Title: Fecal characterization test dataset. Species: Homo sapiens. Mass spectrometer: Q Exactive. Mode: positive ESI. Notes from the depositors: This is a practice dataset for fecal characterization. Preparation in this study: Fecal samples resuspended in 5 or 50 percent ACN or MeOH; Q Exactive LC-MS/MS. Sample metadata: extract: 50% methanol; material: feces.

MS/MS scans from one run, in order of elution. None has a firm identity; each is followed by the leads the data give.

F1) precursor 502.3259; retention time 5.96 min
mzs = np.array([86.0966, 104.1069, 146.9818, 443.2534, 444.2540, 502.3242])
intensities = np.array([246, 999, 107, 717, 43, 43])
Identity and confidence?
C24H50NNaO6P+; most likely C24H50NO6P as [M+Na]+. No structure assigned. Likely class: Glycerophospholipids. Estimated probability 0.99.
Fragment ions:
86.0966 C5H12N+
104.1069 C5H14NO+
146.9818 C2H5NaO4P+
443.2534 C21H41NaO6P+
502.3242 C24H50NNaO6P+ (precursor)

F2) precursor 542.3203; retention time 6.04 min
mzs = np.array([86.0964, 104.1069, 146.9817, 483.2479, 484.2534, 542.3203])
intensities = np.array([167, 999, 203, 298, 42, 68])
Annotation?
C26H50NNaO7P+; most likely C26H50NO7P as [M+Na]+. No structure assigned. Likely class: Glycerophospholipids. Estimated probability 0.97.
Fragment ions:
86.0964 C5H12N+
104.1069 C5H14NO+
146.9817 C2H5NaO4P+
483.2479 C23H41NaO7P+
542.3203 C26H50NNaO7P+ (precursor)

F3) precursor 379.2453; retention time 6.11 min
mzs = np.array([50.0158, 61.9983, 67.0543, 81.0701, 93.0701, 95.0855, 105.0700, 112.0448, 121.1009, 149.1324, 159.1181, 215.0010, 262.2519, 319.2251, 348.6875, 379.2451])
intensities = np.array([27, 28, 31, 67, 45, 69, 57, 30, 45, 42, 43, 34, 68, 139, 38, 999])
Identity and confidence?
C20H36NaO5+; most likely C20H36O5 as [M+Na]+. No structure assigned. Estimated probability 0.70.
Fragment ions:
50.0158 C4H2+•
67.0543 C5H7+
81.0701 C6H9+
93.0701 C7H9+
95.0855 C7H11+
105.0700 C8H9+
121.1009 C9H13+
149.1324 C11H17+
319.2251 C18H32NaO3+
379.2451 C20H36NaO5+ (precursor)

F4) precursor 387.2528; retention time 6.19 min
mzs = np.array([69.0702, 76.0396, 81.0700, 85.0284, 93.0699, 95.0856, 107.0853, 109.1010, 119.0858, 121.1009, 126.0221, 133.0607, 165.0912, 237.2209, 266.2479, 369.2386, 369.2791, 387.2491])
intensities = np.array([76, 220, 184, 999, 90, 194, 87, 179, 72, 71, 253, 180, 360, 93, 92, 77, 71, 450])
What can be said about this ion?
Best ion formula, uncertain: C24H35O4+. Estimated probability 0.53.
Fragment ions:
69.0702 C5H9+
81.0700 C6H9+
85.0284 C4H5O2+
93.0699 C7H9+
95.0856 C7H11+
107.0853 C8H11+
109.1010 C8H13+
119.0858 C9H11+
121.1009 C9H13+
165.0912 C10H13O2+
237.2209 C16H29O+
387.2491 C24H35O4+ (precursor)

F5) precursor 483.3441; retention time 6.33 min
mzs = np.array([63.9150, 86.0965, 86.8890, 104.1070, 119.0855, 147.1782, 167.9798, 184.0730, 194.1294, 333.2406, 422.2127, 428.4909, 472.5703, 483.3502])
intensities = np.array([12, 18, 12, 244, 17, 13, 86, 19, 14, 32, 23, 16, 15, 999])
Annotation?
Low-mass fragments fit 119.0855 C9H11+, 104.1070 C5H14NO+, 86.0965 C5H12N+. Often a marker: 104.1070 (choline); isomers are possible. Formula: undetermined. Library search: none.

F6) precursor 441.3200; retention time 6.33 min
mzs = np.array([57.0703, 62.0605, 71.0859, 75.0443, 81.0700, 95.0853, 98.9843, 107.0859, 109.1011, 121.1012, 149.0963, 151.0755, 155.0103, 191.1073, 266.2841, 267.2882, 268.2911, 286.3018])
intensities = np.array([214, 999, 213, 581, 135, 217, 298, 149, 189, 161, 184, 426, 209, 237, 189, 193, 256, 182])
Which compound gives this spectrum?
Low-mass fragments fit 151.0755 C9H11O2+, 149.0963 C10H13O+, 121.1012 C9H13+, 109.1011 C8H13+, 107.0859 C8H11+, 95.0853 C7H11+, 81.0700 C6H9+, 75.0443 C3H7O2+, 71.0859 C5H11+, 62.0605 C2H8NO+, 57.0703 C4H9+. Formula: undetermined. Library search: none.

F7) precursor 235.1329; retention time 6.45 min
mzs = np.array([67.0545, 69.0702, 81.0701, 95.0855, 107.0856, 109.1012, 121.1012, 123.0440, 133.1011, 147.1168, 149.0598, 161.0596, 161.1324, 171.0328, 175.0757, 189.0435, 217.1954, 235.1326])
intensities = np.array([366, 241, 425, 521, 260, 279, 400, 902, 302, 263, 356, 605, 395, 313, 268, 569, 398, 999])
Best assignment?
Best ion formula, uncertain: C14H19O3+. Estimated probability 0.88.
Fragment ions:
67.0545 C5H7+
69.0702 C5H9+
81.0701 C6H9+
95.0855 C7H11+
107.0856 C8H11+
109.1012 C8H13+
121.1012 C9H13+
123.0440 C7H7O2+
133.1011 C10H13+
147.1168 C11H15+
149.0598 C9H9O2+
161.0596 C10H9O2+
161.1324 C12H17+
175.0757 C11H11O2+
235.1326 C14H19O3+ (precursor)

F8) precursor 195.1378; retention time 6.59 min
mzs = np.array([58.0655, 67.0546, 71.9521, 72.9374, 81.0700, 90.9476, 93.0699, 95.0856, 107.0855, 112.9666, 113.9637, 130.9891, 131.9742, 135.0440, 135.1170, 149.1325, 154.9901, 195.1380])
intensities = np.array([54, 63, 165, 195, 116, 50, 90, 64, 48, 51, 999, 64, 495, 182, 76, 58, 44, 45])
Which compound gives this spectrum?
C12H19O2+; most likely C12H18O2 as [M+H]+. No structure assigned. Some main peaks are unassigned, so the spectrum may be mixed.

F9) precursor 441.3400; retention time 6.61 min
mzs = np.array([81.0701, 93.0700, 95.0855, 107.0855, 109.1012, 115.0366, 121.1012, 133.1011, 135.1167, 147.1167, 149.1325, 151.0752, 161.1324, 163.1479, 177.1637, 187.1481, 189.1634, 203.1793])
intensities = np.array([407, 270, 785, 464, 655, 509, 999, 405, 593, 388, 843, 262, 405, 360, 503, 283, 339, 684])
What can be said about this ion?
Low-mass fragments fit 163.1479 C12H19+, 161.1324 C12H17+, 149.1325 C11H17+, 147.1167 C11H15+, 135.1167 C10H15+, 133.1011 C10H13+, 121.1012 C9H13+, 109.1012 C8H13+, 107.0855 C8H11+, 95.0855 C7H11+, 93.0700 C7H9+, 81.0701 C6H9+. Formula candidates: C26H49O3S+ (score 0.29, explains 95%). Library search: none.

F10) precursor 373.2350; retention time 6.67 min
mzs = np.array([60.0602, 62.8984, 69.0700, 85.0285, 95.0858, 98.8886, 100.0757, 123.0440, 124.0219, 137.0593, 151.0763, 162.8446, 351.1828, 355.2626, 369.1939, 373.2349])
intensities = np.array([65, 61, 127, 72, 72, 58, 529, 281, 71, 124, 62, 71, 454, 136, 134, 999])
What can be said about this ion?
Best ion formula, uncertain: C21H34NaO4+. A better scan would help confirm this.

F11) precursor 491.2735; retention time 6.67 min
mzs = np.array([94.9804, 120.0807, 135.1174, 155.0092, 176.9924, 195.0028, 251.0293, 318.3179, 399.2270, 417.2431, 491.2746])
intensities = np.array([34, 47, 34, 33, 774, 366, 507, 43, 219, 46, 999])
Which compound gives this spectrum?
Probably LPG O-16:1, C22H45O8P, as [M+Na]+. Estimated probability 0.70.
Fragment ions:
135.1174 C10H15+
176.9924 C3H7NaO5P+
195.0028 C3H9NaO6P+
251.0293 C6H13NaO7P+
399.2270 C19H37NaO5P+
491.2746 C22H45NaO8P+ (precursor)

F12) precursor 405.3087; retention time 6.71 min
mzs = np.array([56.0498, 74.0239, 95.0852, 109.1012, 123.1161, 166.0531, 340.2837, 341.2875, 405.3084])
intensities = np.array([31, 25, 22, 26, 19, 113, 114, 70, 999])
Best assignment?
Low-mass fragments fit 123.1161 C9H15+, 109.1012 C8H13+, 95.0852 C7H11+, 74.0239 C2H4NO2+, 56.0498 C3H6N+. Formula: undetermined. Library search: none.

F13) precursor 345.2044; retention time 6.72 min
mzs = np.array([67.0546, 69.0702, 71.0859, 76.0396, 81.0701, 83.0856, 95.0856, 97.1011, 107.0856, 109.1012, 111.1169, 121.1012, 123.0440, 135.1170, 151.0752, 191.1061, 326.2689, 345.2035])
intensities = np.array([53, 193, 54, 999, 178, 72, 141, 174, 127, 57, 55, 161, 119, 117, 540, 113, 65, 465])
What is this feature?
Best ion formula, uncertain: C19H30NaO4+. Another ion of the same compound would help confirm this. Estimated probability 0.53.
Fragment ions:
67.0546 C5H7+
69.0702 C5H9+
71.0859 C5H11+
81.0701 C6H9+
83.0856 C6H11+
95.0856 C7H11+
97.1011 C7H13+
107.0856 C8H11+
109.1012 C8H13+
111.1169 C8H15+
121.1012 C9H13+
123.0440 C7H7O2+
135.1170 C10H15+
151.0752 C9H11O2+
191.1061 C12H15O2+
345.2035 C19H30NaO4+ (precursor)

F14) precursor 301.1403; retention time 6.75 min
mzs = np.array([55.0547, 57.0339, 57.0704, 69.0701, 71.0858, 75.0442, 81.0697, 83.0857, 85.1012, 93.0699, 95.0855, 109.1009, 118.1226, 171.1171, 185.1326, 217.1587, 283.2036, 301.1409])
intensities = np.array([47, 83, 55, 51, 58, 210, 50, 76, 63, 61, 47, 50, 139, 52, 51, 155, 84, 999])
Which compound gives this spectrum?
Best ion formula, uncertain: C16H22NaO4+. A better scan would help confirm this. Estimated probability 0.87.
Candidates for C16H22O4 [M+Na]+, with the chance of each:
Dibutyl phthalate, CCCCOC(=O)c1ccccc1C(=O)OCCCC: 0.22
something else: 0.78
Fragment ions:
55.0547 C4H7+
57.0339 C3H5O+
57.0704 C4H9+
69.0701 C5H9+
71.0858 C5H11+
75.0442 C3H7O2+
81.0697 C6H9+
83.0857 C6H11+
85.1012 C6H13+
93.0699 C7H9+
95.0855 C7H11+
109.1009 C8H13+
171.1171 C13H15+
185.1326 C14H17+
217.1587 C15H21O+
301.1409 C16H22NaO4+ (precursor)

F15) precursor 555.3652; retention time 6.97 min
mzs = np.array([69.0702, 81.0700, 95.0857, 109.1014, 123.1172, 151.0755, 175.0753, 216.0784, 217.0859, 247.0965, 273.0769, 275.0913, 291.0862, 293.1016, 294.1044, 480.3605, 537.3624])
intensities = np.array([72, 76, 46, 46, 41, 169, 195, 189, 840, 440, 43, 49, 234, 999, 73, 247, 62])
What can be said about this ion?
Low-mass fragments fit 81.0700 C6H9+, 69.0702 C5H9+. Formula candidates: C32H52NaO6+ (score 0.13, explains 94%); C34H51O6+ (score 0.10, explains 91%). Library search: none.
